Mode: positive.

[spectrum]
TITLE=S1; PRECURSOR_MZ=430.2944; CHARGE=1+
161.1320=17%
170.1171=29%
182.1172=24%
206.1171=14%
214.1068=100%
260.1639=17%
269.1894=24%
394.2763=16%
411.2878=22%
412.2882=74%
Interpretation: Likely CCC(C)c1c(O)c(C(=O)C2C3C(C)CC(C)CC3C=CC2C2(C)OC2C)c(O)n1C (C26H39NO4, [M+H]+). Estimated probability 0.76. Eluted at 6.0 min.
Peaks:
- 269.1894 = C19H25O+
- 260.1639 = C16H22NO2+
- 214.1068 = C10H16NO4+
- 206.1171 = C12H16NO2+
- 182.1172 = C10H16NO2+
- 170.1171 = C9H16NO2+
- 161.1320 = C12H17+
Structure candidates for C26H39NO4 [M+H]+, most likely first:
- CCC(C)c1c(O)c(C(=O)C2C3C(C)CC(C)CC3C=CC2C2(C)OC2C)c(O)n1C: 76%
- CC1=CC2CC(C)CC(C)C2C(C(=O)C2=C(O)C(C(C)C)N(C)C2=O)C1C1(C)OC1C: 6%
- CC(C)CC1C(=O)C(=C(O)C2C3C(C)CC(C)CC3C=CC2C2(C)OC2C)C(=O)N1C: 4%
- Trichobotrysin A, CCC(C)C1C(=O)C(=C(O)C2C3C(C)CCCC3C=C(C)C2C2(C)OC2C)C(=O)N1C: 3%
- something else: 11%

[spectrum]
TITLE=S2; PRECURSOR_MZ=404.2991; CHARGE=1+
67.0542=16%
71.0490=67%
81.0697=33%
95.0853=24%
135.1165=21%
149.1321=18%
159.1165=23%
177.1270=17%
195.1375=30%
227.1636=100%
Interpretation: Ion formula probably C21H42NO6+. Estimated probability 0.58. Eluted at 6.0 min.
Peaks:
- 227.1636 = C13H23O3+
- 195.1375 = C12H19O2+
- 177.1270 = C12H17O+
- 159.1165 = C12H15+
- 149.1321 = C11H17+
- 135.1165 = C10H15+
- 95.0853 = C7H11+
- 81.0697 = C6H9+
- 71.0490 = C4H7O+
- 67.0542 = C5H7+

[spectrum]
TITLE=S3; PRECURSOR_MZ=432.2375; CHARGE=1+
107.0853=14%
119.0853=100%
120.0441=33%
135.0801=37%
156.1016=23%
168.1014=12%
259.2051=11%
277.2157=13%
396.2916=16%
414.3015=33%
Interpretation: Ion formula probably C24H34NO6+. Estimated probability 0.59. Eluted at 6.0 min.
Peaks:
- 277.2157 = C18H29O2+
- 259.2051 = C18H27O+
- 168.1014 = C9H14NO2+
- 156.1016 = C8H14NO2+
- 135.0801 = C9H11O+
- 120.0441 = C7H6NO+
- 119.0853 = C9H11+
- 107.0853 = C8H11+

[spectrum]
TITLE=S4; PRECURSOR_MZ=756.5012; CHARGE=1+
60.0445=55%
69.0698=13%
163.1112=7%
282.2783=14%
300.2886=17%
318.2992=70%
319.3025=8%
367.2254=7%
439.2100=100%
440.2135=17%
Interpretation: By mass alone: 163.1112 C11H15O+, 69.0698 C5H9+, 60.0445 C2H6NO+. Candidate ion formulas, none certain: C44H70NO9+ 0.36. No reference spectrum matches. Eluted at 6.0 min.

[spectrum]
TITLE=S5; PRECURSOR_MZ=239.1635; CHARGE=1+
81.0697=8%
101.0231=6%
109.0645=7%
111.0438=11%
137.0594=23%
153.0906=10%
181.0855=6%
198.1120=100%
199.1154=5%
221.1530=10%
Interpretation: Ion formula C14H23O3+; adduct and structure open. Much of the strong signal is not assigned to this ion. Eluted at 6.1 min.

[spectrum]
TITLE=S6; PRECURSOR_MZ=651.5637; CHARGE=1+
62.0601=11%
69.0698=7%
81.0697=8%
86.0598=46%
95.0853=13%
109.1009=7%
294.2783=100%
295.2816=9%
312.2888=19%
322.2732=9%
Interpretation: By mass alone: 109.1009 C8H13+, 95.0853 C7H11+, 86.0598 C4H8NO+, 81.0697 C6H9+, 69.0698 C5H9+, 62.0601 C2H8NO+. Candidate ion formulas, none certain: C39H75N2O5+ 0.22. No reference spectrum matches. Eluted at 6.1 min.

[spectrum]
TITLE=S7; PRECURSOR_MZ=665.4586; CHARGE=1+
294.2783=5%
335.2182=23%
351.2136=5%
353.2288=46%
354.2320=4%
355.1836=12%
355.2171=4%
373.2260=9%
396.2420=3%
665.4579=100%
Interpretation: Ion C36H66NaO9+, likely [M+Na]+ of C36H66O9; structure open. Likely class: Fatty Acyls. Estimated probability 0.88. Eluted at 6.1 min.
Peaks:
- 665.4579 = C36H66NaO9+ precursor
- 353.2288 = C18H34NaO5+
- 351.2136 = C18H32NaO5+
- 335.2182 = C18H32NaO4+

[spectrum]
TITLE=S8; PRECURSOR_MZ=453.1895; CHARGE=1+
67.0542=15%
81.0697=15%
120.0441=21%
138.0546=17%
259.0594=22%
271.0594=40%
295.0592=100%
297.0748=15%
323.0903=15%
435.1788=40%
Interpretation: Ion formula probably C26H29O7+. Estimated probability 0.82. Eluted at 6.2 min.
Peaks:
- 435.1788 = C26H27O6+
- 323.0903 = C19H15O5+
- 297.0748 = C17H13O5+
- 295.0592 = C17H11O5+
- 271.0594 = C15H11O5+
- 259.0594 = C14H11O5+
- 81.0697 = C6H9+
- 67.0542 = C5H7+

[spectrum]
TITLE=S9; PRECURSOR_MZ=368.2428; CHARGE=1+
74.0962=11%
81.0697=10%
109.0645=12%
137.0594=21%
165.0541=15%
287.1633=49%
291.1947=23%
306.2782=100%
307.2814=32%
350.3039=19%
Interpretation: Ion C20H34NO5+, likely [M+NH4]+ of C20H30O5; structure open. Eluted at 6.2 min.

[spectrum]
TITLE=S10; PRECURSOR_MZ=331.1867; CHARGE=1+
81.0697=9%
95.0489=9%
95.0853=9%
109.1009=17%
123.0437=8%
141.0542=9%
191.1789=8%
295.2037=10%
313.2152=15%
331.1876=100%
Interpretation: Ion formula probably C18H28NaO4+. This scan alone may not settle the call. Estimated probability 0.84. Eluted at 6.2 min.
Peaks:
- 331.1876 = C18H28NaO4+ precursor
- 191.1789 = C14H23+
- 141.0542 = C7H9O3+
- 123.0437 = C7H7O2+
- 109.1009 = C8H13+
- 95.0853 = C7H11+
- 95.0489 = C6H7O+
- 81.0697 = C6H9+
Structure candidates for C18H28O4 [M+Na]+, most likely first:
- 5-O-Methylembelin, CCCCCCCCCCCC1=C(O)C(=O)C=C(OC)C1=O: 18%
- 2-(2-heptoxyethoxy)ethyl benzoate, CCCCCCCOCCOCCOC(=O)c1ccccc1: 4%
- something else: 78%

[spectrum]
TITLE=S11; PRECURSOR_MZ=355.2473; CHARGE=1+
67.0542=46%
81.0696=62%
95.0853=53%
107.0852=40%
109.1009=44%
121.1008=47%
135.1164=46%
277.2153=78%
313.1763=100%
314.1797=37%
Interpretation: Ion C20H35O5+, likely [M+H]+ of C20H34O5; structure open. Estimated probability 0.80. Eluted at 6.2 min.
Peaks:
- 277.2153 = C18H29O2+
- 135.1164 = C10H15+
- 109.1009 = C8H13+
- 107.0852 = C8H11+
- 95.0853 = C7H11+
- 81.0696 = C6H9+
- 67.0542 = C5H7+

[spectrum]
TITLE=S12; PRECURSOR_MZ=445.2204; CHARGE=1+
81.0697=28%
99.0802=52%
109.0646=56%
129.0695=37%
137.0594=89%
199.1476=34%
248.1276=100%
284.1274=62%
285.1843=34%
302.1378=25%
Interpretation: Ion formula C25H33O7+; adduct and structure open. This scan alone may not settle the call. Estimated probability 0.97. Eluted at 6.3 min.
Peaks:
- 285.1843 = C19H25O2+
- 199.1476 = C15H19+
- 137.0594 = C8H9O2+
- 129.0695 = C10H9+
- 109.0646 = C7H9O+
- 99.0802 = C6H11O+
- 81.0697 = C6H9+

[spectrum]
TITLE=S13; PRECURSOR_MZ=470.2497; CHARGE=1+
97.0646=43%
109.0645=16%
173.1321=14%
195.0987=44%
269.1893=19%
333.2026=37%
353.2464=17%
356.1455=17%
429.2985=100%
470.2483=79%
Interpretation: Ion formula probably C25H37NNaO6+. This ion alone may not settle the call. Estimated probability 0.75. Eluted at 6.3 min.
Peaks:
- 470.2483 = C25H37NNaO6+ precursor
- 356.1455 = C18H23NNaO5+
- 353.2464 = C24H33O2+
- 333.2026 = C18H30NaO4+
- 269.1893 = C19H25O+
- 195.0987 = C9H16NaO3+
- 173.1321 = C13H17+
- 109.0645 = C7H9O+
- 97.0646 = C6H9O+

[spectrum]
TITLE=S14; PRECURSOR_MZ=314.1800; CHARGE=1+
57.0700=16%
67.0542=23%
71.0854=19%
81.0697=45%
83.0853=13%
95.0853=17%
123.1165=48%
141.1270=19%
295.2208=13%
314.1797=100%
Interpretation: Ion formula probably C18H26NaO3+. What was isolated is the M+1 isotope of that ion. Estimated probability 0.62. Eluted at 6.3 min.

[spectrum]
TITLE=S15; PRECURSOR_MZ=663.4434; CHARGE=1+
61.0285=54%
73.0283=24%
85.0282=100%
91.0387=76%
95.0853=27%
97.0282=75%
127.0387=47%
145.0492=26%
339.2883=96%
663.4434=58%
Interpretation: By mass alone: 145.0492 C6H9O4+, 127.0387 C6H7O3+, 97.0282 C5H5O2+, 95.0853 C7H11+, 91.0387 C3H7O3+, 85.0282 C4H5O2+, 73.0283 C3H5O2+, 61.0285 C2H5O2+. Candidate ion formulas, none certain: C38H63O9+ 0.32. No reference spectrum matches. Eluted at 6.4 min.

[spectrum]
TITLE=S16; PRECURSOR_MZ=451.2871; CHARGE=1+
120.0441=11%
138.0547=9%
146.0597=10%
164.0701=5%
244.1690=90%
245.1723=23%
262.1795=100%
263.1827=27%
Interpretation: Ion formula probably C25H40NO6+. What was isolated is the M+1 isotope of that ion. Estimated probability 0.55. Eluted at 6.4 min.

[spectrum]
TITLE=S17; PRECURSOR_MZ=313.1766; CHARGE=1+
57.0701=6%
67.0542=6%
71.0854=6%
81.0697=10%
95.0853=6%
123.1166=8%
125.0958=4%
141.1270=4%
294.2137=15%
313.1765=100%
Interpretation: Ion C18H26NaO3+, likely [M+Na]+ of C18H26O3; structure open. This scan alone may not settle the call. Estimated probability 0.75. Eluted at 6.4 min.
Peaks:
- 313.1765 = C18H26NaO3+ precursor
- 141.1270 = C9H17O+
- 125.0958 = C8H13O+
- 123.1166 = C9H15+
- 95.0853 = C7H11+
- 81.0697 = C6H9+
- 71.0854 = C5H11+
- 67.0542 = C5H7+
- 57.0701 = C4H9+

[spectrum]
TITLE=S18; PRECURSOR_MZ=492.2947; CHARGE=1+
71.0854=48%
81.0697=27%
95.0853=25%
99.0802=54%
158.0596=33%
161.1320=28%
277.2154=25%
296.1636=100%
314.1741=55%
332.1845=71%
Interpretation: Candidate ion formulas, none certain: C27H42NO7+ 0.52. Under C27H42NO7+: main product ions: 332.1845 C19H26NO4+, 314.1741 C19H24NO3+, 277.2154 C18H29O2+, 161.1320 C12H17+, 158.0596 C10H8NO+, 99.0802 C6H11O+, 95.0853 C7H11+, 81.0697 C6H9+, 71.0854 C5H11+. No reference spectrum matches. Eluted at 6.4 min.

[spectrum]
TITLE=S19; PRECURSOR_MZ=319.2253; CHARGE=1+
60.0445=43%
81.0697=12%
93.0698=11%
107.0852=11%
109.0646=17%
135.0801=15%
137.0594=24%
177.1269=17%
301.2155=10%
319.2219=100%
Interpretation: Mass differences fit H2O to 301.2155. By mass alone: 137.0594 C8H9O2+, 135.0801 C9H11O+, 109.0646 C7H9O+, 107.0852 C8H11+, 93.0698 C7H9+, 81.0697 C6H9+, 60.0445 C2H6NO+. No confident formula. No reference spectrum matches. Eluted at 6.5 min.

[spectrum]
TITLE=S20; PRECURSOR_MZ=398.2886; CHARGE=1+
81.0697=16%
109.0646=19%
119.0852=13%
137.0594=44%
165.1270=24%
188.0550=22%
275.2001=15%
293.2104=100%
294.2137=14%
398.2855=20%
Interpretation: Ion formula probably C22H40NO5+. Estimated probability 0.86. Eluted at 6.5 min.
Peaks:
- 398.2855 = C22H40NO5+ precursor
- 293.2104 = C18H29O3+
- 188.0550 = C7H10NO5+
- 165.1270 = C11H17O+
- 137.0594 = C8H9O2+
- 119.0852 = C9H11+
- 109.0646 = C7H9O+
- 81.0697 = C6H9+

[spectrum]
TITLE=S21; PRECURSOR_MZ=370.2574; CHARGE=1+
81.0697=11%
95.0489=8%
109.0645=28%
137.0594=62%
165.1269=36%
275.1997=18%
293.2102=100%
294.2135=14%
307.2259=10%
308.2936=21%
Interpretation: Ion C20H36NO5+, likely [M+NH4]+ of C20H32O5; structure open. Estimated probability 0.87. Eluted at 6.5 min.
Peaks:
- 307.2259 = C19H31O3+
- 293.2102 = C18H29O3+
- 275.1997 = C18H27O2+
- 165.1269 = C11H17O+
- 137.0594 = C8H9O2+
- 109.0645 = C7H9O+
- 95.0489 = C6H7O+
- 81.0697 = C6H9+

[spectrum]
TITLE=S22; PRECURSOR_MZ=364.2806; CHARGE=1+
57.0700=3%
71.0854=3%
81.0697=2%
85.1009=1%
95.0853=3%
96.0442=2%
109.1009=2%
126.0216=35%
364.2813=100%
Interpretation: Ion formula probably C20H39NNaO3+. This ion alone may not settle the call. Eluted at 6.5 min.

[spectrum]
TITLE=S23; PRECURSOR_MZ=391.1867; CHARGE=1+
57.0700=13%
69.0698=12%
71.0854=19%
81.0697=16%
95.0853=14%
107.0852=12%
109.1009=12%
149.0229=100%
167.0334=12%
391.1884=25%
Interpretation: Ion formula probably C23H28NaO4+. This ion alone may not settle the call. Estimated probability 0.81. Eluted at 6.5 min.
Peaks:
- 391.1884 = C23H28NaO4+ precursor
- 167.0334 = C8H7O4+
- 149.0229 = C8H5O3+
- 109.1009 = C8H13+
- 107.0852 = C8H11+
- 95.0853 = C7H11+
- 81.0697 = C6H9+
- 71.0854 = C5H11+
- 69.0698 = C5H9+
- 57.0700 = C4H9+

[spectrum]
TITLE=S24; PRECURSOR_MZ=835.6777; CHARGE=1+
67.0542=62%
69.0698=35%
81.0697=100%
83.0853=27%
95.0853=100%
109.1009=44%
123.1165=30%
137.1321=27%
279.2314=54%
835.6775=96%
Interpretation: By mass alone: 137.1321 C10H17+, 123.1165 C9H15+, 109.1009 C8H13+, 95.0853 C7H11+, 83.0853 C6H11+, 81.0697 C6H9+, 69.0698 C5H9+, 67.0542 C5H7+. No confident formula. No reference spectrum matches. Eluted at 6.6 min.

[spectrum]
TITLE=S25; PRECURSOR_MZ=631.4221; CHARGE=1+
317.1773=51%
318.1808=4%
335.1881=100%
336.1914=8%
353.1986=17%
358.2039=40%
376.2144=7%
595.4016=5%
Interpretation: Ion formula probably C33H60NO10+. What was isolated is the M+1 isotope of that ion. Estimated probability 0.53. Eluted at 6.6 min.

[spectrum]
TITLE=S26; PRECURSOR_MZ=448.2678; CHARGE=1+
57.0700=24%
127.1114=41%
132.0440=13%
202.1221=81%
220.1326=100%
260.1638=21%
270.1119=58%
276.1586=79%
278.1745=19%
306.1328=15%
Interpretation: Ion formula probably C25H38NO6+. This scan alone may not settle the call. Estimated probability 0.79. Eluted at 6.6 min.
Peaks:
- 306.1328 = C16H20NO5+
- 278.1745 = C16H24NO3+
- 276.1586 = C16H22NO3+
- 260.1638 = C16H22NO2+
- 220.1326 = C13H18NO2+
- 202.1221 = C13H16NO+
- 132.0440 = C8H6NO+
- 127.1114 = C8H15O+
- 57.0700 = C4H9+

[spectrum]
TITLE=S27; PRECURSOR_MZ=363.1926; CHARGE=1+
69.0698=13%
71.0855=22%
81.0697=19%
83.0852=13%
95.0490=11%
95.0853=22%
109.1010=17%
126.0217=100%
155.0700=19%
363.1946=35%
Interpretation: Ion formula probably C19H32KO4+. This ion alone may not settle the call. Estimated probability 0.67. Eluted at 6.6 min.
Peaks:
- 363.1946 = C19H32KO4+ precursor
- 155.0700 = C8H11O3+
- 109.1010 = C8H13+
- 95.0853 = C7H11+
- 95.0490 = C6H7O+
- 83.0852 = C6H11+
- 81.0697 = C6H9+
- 71.0855 = C5H11+
- 69.0698 = C5H9+

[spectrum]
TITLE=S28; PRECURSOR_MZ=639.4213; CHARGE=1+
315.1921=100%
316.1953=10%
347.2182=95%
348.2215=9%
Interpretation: Ion C37H60NaO7+, likely [M+Na]+ of C37H60O7; structure open. Estimated probability 0.84. Eluted at 6.6 min.
Peaks:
- 347.2182 = C19H32NaO4+
- 315.1921 = C18H28NaO3+

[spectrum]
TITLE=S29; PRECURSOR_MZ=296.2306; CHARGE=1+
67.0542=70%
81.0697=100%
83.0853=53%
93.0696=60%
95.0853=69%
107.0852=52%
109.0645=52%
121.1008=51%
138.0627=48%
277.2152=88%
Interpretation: By mass alone: 95.0853 C7H11+, 93.0696 C7H9+, 83.0853 C6H11+, 81.0697 C6H9+, 67.0542 C5H7+. No confident formula. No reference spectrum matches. Eluted at 6.6 min.

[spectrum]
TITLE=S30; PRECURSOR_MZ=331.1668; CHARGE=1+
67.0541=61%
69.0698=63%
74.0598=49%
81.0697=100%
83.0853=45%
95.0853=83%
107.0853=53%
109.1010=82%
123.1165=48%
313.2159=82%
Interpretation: By mass alone: 123.1165 C9H15+, 109.1010 C8H13+, 107.0853 C8H11+, 95.0853 C7H11+, 83.0853 C6H11+, 81.0697 C6H9+, 74.0598 C3H8NO+, 69.0698 C5H9+, 67.0541 C5H7+. No confident formula. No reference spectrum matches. Eluted at 6.6 min.

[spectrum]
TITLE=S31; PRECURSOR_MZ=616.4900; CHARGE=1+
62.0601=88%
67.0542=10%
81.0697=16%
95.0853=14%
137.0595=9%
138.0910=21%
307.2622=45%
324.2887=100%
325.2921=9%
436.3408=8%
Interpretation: By mass alone: 138.0910 C8H12NO+, 137.0595 C8H9O2+, 95.0853 C7H11+, 81.0697 C6H9+, 67.0542 C5H7+, 62.0601 C2H8NO+. Candidate ion formulas, none certain: C38H66NO5+ 0.42. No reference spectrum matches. Eluted at 6.6 min.

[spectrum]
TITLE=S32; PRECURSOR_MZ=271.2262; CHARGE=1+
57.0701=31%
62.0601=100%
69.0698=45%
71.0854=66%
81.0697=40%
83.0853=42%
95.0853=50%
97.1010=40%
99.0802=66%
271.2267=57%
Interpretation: Ion formula C16H31O3+; adduct and structure open. Estimated probability 1.00. Eluted at 6.6 min.
Peaks:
- 271.2267 = C16H31O3+ precursor
- 99.0802 = C6H11O+
- 97.1010 = C7H13+
- 95.0853 = C7H11+
- 83.0853 = C6H11+
- 81.0697 = C6H9+
- 71.0854 = C5H11+
- 69.0698 = C5H9+
- 57.0701 = C4H9+

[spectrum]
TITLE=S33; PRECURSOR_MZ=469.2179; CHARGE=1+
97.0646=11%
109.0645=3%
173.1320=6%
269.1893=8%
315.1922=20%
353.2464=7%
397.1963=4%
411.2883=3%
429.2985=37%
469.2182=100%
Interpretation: Ion formula C25H34NaO7+; adduct and structure open. This ion alone may not settle the call. Estimated probability 0.96. Eluted at 6.7 min.
Peaks:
- 469.2182 = C25H34NaO7+ precursor
- 397.1963 = C22H30NaO5+
- 315.1922 = C18H28NaO3+
- 269.1893 = C19H25O+
- 173.1320 = C13H17+
- 109.0645 = C7H9O+
- 97.0646 = C6H9O+

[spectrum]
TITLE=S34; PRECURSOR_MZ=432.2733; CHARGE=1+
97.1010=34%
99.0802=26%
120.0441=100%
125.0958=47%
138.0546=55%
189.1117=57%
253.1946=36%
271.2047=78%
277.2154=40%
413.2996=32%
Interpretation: Ion C25H38NO5+, likely [M+H]+ of C25H37NO5; structure open. Estimated probability 0.84. Eluted at 6.7 min.
Peaks:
- 277.2154 = C18H29O2+
- 271.2047 = C19H27O+
- 253.1946 = C19H25+
- 189.1117 = C9H17O4+
- 138.0546 = C7H8NO2+
- 125.0958 = C8H13O+
- 120.0441 = C7H6NO+
- 99.0802 = C6H11O+
- 97.1010 = C7H13+

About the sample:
Sample origin: Alternaria
Instrument: Q Exactive
Study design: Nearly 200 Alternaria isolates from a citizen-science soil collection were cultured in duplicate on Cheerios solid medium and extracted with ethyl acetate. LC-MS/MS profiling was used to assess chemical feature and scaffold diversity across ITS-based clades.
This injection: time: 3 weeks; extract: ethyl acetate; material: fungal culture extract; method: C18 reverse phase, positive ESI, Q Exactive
Data set: Chemical and Genetic Fungal Diversity
Keywords: LCMS, ALTERNARIA
